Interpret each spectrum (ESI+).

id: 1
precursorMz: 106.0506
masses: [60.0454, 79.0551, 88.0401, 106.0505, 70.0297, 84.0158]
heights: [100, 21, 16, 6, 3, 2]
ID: [M+H]+ of C3H7NO3, probably SERINE, NC(CO)C(=O)O. Likely class: Carboxylic acids and derivatives. RT = 14 s.
Fragment ions: m/z 106.0505 precursor; m/z 88.0401 C3H6NO2+ (loss of H2O); m/z 60.0454 C2H6NO+ (loss of CH2O2)
Chance of each structure for C3H7NO3 [M+H]+: SERINE, NC(CO)C(=O)O, p=0.88; other, p=0.12

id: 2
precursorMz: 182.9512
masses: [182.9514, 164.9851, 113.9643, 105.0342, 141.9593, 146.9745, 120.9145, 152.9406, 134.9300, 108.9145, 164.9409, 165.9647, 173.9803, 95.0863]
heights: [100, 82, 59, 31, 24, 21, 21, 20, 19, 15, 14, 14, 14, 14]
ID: Likely iron adduct ion: FeC3H8O3Cl+. RT = 14 s

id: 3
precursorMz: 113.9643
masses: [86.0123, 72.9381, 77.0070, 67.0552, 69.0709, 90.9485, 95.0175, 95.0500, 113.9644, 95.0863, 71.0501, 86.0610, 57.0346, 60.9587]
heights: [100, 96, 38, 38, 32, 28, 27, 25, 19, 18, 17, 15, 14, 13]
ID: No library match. No formula scored well. RT = 15 s

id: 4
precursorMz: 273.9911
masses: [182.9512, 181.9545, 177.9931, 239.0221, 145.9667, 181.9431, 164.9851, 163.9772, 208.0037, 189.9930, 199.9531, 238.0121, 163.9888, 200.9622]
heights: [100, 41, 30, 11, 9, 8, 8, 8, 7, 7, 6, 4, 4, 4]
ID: Reads as inorganic or metal-containing ion. RT = 15 s

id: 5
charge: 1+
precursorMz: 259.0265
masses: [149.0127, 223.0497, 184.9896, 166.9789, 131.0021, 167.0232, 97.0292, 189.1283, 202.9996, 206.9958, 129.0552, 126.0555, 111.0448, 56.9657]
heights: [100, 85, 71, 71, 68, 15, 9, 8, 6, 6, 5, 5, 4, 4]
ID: Reads as metal adduct ion. RT = 16 s

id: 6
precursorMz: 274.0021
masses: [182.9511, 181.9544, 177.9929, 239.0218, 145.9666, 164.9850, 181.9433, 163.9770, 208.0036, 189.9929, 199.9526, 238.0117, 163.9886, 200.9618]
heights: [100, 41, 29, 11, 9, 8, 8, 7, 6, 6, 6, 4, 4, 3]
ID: Reads as inorganic or metal-containing ion. RT = 16 s

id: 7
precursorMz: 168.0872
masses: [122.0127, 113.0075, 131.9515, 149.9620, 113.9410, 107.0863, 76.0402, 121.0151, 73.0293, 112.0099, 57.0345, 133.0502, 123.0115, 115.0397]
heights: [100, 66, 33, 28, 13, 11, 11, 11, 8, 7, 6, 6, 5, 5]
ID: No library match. No formula scored well. Low-mass fragments fit 76.0402 C2H6NO2+. RT = 16 s

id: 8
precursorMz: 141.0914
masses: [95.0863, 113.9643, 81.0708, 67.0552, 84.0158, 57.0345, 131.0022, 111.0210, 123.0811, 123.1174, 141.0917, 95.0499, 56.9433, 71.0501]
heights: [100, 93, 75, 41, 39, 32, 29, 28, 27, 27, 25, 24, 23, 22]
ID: Likely formula C8H12O2 ([M+H]+, ion C8H13O2+). RT = 16 s.
Fragment ions: m/z 141.0917 precursor; m/z 123.0811 C8H11O+ (loss of H2O); m/z 95.0863 C7H11+ (loss of CH2O2); m/z 95.0499 C6H7O+ (loss of C2H6O); m/z 81.0708 C6H9+ (loss of C2H4O2); m/z 71.0501 C4H7O+ (loss of C4H6O); m/z 67.0552 C5H7+ (loss of C3H6O2); m/z 57.0345 C3H5O+ (loss of C5H8O)

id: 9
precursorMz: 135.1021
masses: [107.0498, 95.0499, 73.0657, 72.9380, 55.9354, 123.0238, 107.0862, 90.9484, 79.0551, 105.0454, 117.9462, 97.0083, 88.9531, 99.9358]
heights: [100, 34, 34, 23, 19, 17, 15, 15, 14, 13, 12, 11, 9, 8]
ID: Likely formula C6H14O3 ([M+H]+, ion C6H15O3+). Some main peaks are unassigned, so the spectrum may be mixed. RT = 16 s

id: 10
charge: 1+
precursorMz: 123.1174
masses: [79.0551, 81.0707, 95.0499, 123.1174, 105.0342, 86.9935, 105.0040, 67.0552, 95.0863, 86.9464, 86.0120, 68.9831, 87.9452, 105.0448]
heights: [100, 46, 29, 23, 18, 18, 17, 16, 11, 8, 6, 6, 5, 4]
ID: The ion is C9H15+. This scan alone may not settle the call. RT = 16 s.
Fragment ions: m/z 123.1174 precursor; m/z 95.0863 C7H11+ (loss of C2H4); m/z 81.0707 C6H9+ (loss of C3H6); m/z 79.0551 C6H7+ (loss of C3H8); m/z 67.0552 C5H7+ (loss of C4H8)

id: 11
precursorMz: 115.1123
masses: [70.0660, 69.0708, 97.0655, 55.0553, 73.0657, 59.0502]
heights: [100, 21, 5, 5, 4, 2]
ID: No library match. No formula scored well. Losses from the precursor: C2H6O to 69.0708. Low-mass fragments fit 70.0660 C4H8N+, 69.0708 C5H9+. Often a marker: 70.0660 (proline immonium); isomers are possible. RT = 16 s

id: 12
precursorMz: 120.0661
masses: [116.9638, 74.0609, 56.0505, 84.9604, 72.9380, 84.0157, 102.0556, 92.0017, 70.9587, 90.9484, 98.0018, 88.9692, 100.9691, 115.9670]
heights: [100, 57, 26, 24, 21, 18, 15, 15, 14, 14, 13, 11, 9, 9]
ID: The ion is C4H10NO3+. Some main peaks are unassigned, so the spectrum may be mixed. RT = 17 s

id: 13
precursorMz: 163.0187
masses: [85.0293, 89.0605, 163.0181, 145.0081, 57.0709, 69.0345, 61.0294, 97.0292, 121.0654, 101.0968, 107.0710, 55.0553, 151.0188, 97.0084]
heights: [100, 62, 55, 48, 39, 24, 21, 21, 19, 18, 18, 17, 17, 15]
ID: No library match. No formula scored well. Losses from the precursor: H2O to 145.0081. Low-mass fragments fit 85.0293 C4H5O2+, 69.0345 C4H5O+, 61.0294 C2H5O2+. RT = 17 s

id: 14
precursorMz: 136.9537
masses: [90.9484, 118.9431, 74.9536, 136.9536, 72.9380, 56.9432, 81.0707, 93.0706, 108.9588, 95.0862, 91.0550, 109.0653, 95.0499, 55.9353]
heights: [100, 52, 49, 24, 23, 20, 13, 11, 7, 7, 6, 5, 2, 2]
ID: Reads as inorganic or metal-containing ion. RT = 18 s

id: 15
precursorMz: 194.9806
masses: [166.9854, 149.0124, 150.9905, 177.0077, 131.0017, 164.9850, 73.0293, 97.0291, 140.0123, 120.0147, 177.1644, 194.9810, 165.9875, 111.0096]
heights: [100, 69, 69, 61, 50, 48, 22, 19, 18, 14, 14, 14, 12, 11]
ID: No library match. No formula scored well. Losses from the precursor: CO to 166.9854, CO2 to 150.9905. RT = 20 s

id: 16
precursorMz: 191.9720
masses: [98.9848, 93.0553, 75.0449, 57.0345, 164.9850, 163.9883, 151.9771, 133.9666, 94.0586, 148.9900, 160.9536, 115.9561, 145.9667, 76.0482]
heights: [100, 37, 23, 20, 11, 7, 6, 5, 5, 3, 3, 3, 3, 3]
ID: Reads as inorganic or metal-containing ion. RT = 22 s

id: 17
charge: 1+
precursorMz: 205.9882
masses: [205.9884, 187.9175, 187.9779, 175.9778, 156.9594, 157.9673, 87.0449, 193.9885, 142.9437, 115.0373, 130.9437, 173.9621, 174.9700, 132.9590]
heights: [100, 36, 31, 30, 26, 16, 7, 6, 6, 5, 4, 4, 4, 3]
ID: Reads as inorganic or metal-containing ion. RT = 22 s

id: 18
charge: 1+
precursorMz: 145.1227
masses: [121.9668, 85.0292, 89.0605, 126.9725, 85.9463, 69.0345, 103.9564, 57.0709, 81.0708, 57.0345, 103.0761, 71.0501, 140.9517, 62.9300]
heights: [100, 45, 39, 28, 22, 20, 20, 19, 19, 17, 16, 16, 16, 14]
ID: Likely formula C8H16O2 ([M+H]+, ion C8H17O2+). Some main peaks are unassigned, so the spectrum may be mixed. RT = 22 s

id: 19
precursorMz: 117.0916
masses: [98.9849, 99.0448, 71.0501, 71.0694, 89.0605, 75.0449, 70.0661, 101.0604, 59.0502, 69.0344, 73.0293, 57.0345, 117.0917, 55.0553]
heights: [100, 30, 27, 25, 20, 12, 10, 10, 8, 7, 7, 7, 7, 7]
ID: Likely formula C6H12O2 ([M+H]+, ion C6H13O2+). Some main peaks are unassigned, so the spectrum may be mixed. RT = 23 s

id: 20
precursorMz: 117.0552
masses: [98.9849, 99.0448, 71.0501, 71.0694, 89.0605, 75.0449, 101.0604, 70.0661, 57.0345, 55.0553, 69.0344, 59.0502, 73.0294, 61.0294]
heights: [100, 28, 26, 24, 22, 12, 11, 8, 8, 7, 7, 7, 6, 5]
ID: Likely formula C5H8O3 ([M+H]+, ion C5H9O3+). Some main peaks are unassigned, so the spectrum may be mixed. RT = 23 s

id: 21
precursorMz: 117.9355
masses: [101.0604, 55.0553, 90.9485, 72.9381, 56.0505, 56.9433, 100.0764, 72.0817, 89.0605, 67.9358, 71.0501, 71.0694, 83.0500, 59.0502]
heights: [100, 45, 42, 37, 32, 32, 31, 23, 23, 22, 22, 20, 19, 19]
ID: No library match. No formula scored well. RT = 24 s

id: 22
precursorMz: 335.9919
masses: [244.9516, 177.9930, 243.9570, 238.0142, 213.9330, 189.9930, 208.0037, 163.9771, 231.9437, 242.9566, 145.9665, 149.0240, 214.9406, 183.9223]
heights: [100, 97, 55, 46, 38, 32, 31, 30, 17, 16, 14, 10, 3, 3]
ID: Reads as inorganic or metal-containing ion. RT = 25 s

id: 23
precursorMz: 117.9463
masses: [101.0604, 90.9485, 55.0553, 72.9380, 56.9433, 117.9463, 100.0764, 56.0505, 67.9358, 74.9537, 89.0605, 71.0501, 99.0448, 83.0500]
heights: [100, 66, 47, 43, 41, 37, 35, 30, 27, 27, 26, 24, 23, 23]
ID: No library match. No formula scored well. RT = 27 s

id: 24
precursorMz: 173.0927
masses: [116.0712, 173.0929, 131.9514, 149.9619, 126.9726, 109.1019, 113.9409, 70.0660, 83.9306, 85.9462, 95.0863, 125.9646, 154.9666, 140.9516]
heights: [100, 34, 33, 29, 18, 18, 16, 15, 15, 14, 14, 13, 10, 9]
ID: Tentatively Glycyl-L-proline, NCC(=O)N1CCCC1C(=O)O or a related isomer (C7H12N2O3, [M+H]+). RT = 28 s

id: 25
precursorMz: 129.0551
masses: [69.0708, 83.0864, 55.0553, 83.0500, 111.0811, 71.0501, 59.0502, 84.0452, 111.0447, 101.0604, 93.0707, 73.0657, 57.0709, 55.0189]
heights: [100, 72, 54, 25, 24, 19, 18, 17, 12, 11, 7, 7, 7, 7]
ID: Likely formula C6H8O3 ([M+H]+, ion C6H9O3+). RT = 28 s.
Fragment ions: m/z 111.0447 C6H7O2+ (loss of H2O); m/z 101.0604 C5H9O2+ (loss of CO); m/z 83.0500 C5H7O+ (loss of CH2O2); m/z 73.0657 C4H9O+ (loss of C2O2); m/z 71.0501 C4H7O+ (loss of C2H2O2); m/z 59.0502 C3H7O+ (loss of C3H2O2); m/z 57.0709 C4H9+ (loss of C2O3); m/z 55.0553 C4H7+ (loss of C2H2O3); m/z 55.0189 C3H3O+ (loss of C3H6O2)

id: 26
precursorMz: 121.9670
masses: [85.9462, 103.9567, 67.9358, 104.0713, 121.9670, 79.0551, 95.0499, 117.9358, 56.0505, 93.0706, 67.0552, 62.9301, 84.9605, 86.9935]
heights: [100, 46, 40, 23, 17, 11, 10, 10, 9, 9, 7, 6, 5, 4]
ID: Likely chromium adduct ion: CrH6O4+. RT = 28 s

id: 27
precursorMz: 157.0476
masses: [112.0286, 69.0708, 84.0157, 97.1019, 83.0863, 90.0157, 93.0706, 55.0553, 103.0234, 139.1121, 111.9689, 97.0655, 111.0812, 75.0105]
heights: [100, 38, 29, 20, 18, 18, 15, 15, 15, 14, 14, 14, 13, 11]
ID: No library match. No formula scored well. Low-mass fragments fit 55.0553 C4H7+. RT = 28 s

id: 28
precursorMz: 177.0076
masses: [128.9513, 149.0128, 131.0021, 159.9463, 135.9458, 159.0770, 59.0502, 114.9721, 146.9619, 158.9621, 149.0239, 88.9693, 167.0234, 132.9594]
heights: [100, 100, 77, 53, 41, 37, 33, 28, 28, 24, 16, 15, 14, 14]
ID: Reads as inorganic or metal-containing ion. RT = 29 s

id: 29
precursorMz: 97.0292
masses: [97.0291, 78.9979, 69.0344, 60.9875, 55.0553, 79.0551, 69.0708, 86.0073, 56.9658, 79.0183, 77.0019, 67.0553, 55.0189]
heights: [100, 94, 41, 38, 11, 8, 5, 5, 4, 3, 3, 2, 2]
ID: Ion formula probably C5H5O2+. The call may need more than this one scan. RT = 29 s

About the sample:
Organism or sample type: Mus musculus
Instrument: Q-Exactive
Study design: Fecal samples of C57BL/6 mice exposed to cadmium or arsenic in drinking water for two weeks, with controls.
Sample metadata: method: nanoLC Q-Exactive positive DDA; strain: C57BL/6; medium: drinking water; time: 2 weeks exposure; material: feces
Title: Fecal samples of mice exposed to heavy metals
